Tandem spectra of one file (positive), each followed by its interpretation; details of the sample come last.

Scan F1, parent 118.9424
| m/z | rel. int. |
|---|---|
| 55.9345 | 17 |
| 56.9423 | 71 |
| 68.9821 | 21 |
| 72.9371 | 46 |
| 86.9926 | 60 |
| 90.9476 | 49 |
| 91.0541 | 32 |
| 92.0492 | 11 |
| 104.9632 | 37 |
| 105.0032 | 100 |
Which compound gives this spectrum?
Likely inorganic or metal-containing ion. The spectrum may be mixed. RT 2.7 min. Collision energy 60.

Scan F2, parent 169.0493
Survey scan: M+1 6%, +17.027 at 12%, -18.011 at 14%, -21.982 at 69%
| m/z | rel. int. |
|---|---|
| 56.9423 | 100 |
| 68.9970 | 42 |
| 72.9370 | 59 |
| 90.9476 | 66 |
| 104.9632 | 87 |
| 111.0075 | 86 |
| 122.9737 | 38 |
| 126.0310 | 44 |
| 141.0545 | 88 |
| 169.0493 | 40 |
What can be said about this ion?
Likely formula C8H8O4 ([M+H]+, ion C8H9O4+). Much of the strong signal is not assigned to this ion. RT 2.8 min. Collision energy 60.

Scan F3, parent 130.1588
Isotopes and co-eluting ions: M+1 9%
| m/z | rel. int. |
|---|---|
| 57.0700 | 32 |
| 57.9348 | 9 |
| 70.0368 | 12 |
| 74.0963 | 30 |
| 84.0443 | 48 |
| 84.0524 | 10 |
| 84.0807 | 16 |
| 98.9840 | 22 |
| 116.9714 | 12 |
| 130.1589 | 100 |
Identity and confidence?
Tentative composition C8H20N+. RT 2.9 min. Collision energy 60.

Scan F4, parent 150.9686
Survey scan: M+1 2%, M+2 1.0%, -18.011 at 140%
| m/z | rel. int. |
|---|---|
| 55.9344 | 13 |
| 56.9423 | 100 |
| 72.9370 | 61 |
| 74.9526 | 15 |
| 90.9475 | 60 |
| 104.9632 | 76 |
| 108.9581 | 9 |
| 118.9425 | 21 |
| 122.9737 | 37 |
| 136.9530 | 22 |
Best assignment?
Likely inorganic or metal-containing ion. RT 3.0 min. Collision energy 60.

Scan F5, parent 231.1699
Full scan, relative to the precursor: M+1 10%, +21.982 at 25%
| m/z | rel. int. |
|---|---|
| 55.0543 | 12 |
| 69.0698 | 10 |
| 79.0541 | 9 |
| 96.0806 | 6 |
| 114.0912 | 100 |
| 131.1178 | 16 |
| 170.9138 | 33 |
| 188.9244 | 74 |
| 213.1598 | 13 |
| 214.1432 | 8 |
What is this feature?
Tentative composition C11H23N2O3+. RT 3.2 min. Collision energy 60.
Assigned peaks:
214.1432 C11H20NO3+ (NH3 lost)
213.1598 C11H21N2O2+ (H2O lost)
131.1178 C6H15N2O+
114.0912 C6H12NO+
96.0806 C6H10N+
79.0541 C6H7+
69.0698 C5H9+
55.0543 C4H7+

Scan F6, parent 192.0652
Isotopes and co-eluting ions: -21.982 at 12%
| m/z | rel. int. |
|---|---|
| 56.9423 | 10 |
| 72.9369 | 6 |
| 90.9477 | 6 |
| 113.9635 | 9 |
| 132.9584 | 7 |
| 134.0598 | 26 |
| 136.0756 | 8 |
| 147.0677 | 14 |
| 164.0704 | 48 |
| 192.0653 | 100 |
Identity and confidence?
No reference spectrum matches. No confident formula. Precursor loses CO to 164.0704. By mass alone: 136.0756 C8H10NO+. Possible markers: 136.0756 (tyrosine immonium). RT 3.2 min. Collision energy 60.

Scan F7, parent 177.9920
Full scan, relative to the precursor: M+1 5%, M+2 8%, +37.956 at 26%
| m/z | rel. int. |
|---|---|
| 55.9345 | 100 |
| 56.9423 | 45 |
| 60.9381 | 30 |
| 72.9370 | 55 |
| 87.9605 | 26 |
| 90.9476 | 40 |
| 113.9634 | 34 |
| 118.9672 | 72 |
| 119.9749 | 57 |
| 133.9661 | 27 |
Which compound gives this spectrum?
Likely inorganic or metal-containing ion. RT 3.3 min. Collision energy 60.

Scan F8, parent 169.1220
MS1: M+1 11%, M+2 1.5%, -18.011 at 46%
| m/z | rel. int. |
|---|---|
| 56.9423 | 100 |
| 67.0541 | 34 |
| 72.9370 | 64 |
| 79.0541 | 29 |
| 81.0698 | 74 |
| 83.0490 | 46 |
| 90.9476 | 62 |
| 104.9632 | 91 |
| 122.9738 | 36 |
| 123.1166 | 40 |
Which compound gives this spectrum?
Ion formula C10H17O2+; adduct and structure open. Much of the strong signal is not assigned to this ion. RT 3.3 min. Collision energy 60.

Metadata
Mass spectrometer: Thermo Q Exactive Orbitrap
Run type: pooled QC
Method: positive mode
Run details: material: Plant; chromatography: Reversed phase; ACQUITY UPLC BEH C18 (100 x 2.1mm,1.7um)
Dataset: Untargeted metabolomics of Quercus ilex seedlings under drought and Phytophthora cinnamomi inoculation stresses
